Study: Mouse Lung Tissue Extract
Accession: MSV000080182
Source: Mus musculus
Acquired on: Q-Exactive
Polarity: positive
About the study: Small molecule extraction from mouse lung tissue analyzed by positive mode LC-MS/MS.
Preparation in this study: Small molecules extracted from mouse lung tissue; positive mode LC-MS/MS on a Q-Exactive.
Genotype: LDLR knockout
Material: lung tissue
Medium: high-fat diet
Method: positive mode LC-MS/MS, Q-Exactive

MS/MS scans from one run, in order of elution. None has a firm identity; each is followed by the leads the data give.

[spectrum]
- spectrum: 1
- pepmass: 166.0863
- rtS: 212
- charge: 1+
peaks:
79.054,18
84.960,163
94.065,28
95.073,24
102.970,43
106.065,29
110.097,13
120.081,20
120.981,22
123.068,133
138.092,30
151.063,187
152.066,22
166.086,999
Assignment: Ion C9H12NO2+, likely [M+H]+ of C9H11NO2; structure open.
Peaks: 166.086 = precursor; 151.063 = C8H9NO2+•; 138.092 = C8H12NO+ loss of CO; 123.068 = C7H9NO+•; 120.081 = C8H10N+ loss of CH2O2; 110.097 = C7H12N+ loss of C2O2; 106.065 = C7H8N+ loss of C2H4O2; 94.065 = C6H8N+ loss of C3H4O2; 79.054 = C6H7+ loss of C3H5NO2

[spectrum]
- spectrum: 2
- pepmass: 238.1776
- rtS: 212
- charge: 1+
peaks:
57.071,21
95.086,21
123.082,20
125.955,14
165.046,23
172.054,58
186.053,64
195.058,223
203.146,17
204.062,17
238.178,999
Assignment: Composition C12H25NNaO2+; not identified further. Another ion of the same compound would help confirm this.

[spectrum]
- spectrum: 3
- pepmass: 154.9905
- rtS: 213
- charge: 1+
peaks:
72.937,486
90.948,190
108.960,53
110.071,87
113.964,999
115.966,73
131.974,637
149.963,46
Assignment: Reads as inorganic or metal-containing ion.

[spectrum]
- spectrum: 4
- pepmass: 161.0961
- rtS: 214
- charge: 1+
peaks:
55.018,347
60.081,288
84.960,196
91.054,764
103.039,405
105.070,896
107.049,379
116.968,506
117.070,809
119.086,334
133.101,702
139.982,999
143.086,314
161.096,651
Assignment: Composition C11H13O+; not identified further.
Peaks: 161.096 = precursor; 143.086 = C11H11+ loss of H2O; 133.101 = C10H13+ loss of CO; 119.086 = C9H11+ loss of C2H2O; 117.070 = C9H9+ loss of C2H4O; 107.049 = C7H7O+ loss of C4H6; 105.070 = C8H9+ loss of C3H4O; 91.054 = C7H7+ loss of C4H6O; 55.018 = C3H3O+ loss of C8H10

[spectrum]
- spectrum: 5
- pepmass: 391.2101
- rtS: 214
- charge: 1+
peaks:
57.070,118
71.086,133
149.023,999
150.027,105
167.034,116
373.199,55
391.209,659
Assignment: Fragments with one fitting formula: 71.086 C5H11+, 57.070 C4H9+. Formula: undetermined. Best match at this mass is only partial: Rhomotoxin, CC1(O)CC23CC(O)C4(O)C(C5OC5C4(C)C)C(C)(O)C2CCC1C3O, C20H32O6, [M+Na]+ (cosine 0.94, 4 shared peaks).

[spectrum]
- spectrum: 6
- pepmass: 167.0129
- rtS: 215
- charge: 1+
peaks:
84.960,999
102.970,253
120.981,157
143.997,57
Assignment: Reads as inorganic or metal-containing ion.

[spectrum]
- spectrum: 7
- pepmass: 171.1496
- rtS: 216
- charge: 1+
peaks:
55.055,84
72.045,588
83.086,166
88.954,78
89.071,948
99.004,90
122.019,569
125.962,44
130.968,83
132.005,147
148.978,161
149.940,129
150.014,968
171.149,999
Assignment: Composition C9H19N2O+; not identified further. This scan alone may not settle the call.

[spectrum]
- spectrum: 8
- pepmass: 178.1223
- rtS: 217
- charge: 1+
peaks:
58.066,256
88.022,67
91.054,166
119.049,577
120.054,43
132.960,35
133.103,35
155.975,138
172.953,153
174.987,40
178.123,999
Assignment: Ion C11H16NO+, likely [M+H]+ of C11H15NO; structure open. This scan alone may not settle the call.
Peaks: 178.123 = precursor; 119.049 = C8H7O+ loss of C3H9N; 91.054 = C7H7+ loss of C4H9NO; 58.066 = C3H8N+ loss of C8H8O

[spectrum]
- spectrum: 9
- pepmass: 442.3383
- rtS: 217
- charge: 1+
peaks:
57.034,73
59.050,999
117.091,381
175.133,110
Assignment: [M+NH4]+ of C21H44O8, probably PPG (7), CC(O)COC(C)COC(C)COC(C)COC(C)COC(C)COC(C)CO.
Peaks: 175.133 = C9H19O3+; 117.091 = C6H13O2+; 59.050 = C3H7O+; 57.034 = C3H5O+
Possible structures for C21H44O8 [M+NH4]+ (probability): PPG (7), CC(O)COC(C)COC(C)COC(C)COC(C)COC(C)COC(C)CO, p=0.86; CC(O)COCC(C)OCC(C)OCC(C)OCC(C)OCC(C)OCC(C)O, p=0.03; other, p=0.11

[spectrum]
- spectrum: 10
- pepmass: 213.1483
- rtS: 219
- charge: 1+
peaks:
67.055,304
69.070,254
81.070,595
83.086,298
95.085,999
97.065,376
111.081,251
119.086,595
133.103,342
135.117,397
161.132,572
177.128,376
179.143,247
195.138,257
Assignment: Composition C12H21O3+; not identified further. This scan alone may not settle the call.
Peaks: 195.138 = C12H19O2+ loss of H2O; 177.128 = C12H17O+ loss of 2 H2O; 135.117 = C10H15+ loss of C2H6O3; 119.086 = C9H11+ loss of C3H10O3; 111.081 = C7H11O+ loss of C5H10O2; 97.065 = C6H9O+ loss of C6H12O2; 95.085 = C7H11+ loss of C5H10O3; 83.086 = C6H11+ loss of C6H10O3; 81.070 = C6H9+ loss of C6H12O3; 69.070 = C5H9+ loss of C7H12O3; 67.055 = C5H7+ loss of C7H14O3

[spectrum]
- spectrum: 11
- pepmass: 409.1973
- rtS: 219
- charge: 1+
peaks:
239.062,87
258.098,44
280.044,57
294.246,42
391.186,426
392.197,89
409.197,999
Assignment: Ion formula probably C23H30NaO5+.
Peaks: 409.197 = precursor; 392.197 = C23H29NaO4+•; 391.186 = C23H28NaO4+ loss of H2O
Possible structures for C23H30O5 [M+Na]+ (probability): 17-phenyl trinor Prostaglandin E2, O=C(O)CCCC=CCC1C(=O)CC(O)C1C=CC(O)CCc1ccccc1, p=0.21; CC(=CCCC1(C)C=Cc2c(cc(C)c(C(=O)O)c2O)O1)CC=CC(C)(C)O, p=0.09; C=C(CCC=C(C)C)C(O)CCC1(C)C=Cc2c(cc(C)c(C(=O)O)c2O)O1, p=0.06; CC(C)=CC(=O)CC(C)=CCCC(C)=CCc1c(O)cc(C)c(C(=O)O)c1O, p=0.03; other, p=0.61

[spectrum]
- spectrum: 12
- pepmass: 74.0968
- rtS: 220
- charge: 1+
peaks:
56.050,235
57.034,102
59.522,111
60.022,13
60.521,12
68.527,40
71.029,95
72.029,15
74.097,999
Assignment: Ion formula probably C4H12N+.

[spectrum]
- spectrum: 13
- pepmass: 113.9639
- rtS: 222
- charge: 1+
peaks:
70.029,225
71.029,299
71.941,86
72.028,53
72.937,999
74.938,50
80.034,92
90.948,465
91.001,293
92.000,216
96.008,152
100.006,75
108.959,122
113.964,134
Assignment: Likely iron adduct ion: FeC2H4NO+.

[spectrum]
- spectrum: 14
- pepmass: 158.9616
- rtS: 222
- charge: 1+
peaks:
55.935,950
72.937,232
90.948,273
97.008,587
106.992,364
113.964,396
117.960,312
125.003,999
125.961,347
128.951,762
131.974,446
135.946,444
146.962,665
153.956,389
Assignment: Reads as inorganic or metal-containing ion.

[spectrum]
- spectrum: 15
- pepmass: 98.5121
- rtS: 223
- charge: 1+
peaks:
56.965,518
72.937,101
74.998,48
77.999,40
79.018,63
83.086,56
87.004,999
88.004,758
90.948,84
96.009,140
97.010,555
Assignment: Formula: undetermined. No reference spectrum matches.
